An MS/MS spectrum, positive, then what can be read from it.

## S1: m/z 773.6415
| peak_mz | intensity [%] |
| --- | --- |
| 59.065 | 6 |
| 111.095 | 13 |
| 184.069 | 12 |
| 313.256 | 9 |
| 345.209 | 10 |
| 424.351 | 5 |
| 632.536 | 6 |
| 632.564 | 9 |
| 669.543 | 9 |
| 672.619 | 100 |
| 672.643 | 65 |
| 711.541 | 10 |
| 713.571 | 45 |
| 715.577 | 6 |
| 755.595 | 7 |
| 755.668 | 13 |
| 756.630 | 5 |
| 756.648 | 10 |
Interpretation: Best ion formula, uncertain: C47H85N2O6+. This ion alone may not settle the call. Confidence 0.89. Observed at 8.9 min.
Peak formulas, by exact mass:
  m/z 345.209 C24H27NO+•
  m/z 632.564 C40H74NO4+
  m/z 669.543 C43H73O5+
  m/z 672.619 C43H80N2O3+•
  m/z 672.643 C45H84O3+•
  m/z 713.571 C45H77O6+ (loss of C2H8N2)

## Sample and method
Method: positive mode QTOF
Run type: pooled QC
Data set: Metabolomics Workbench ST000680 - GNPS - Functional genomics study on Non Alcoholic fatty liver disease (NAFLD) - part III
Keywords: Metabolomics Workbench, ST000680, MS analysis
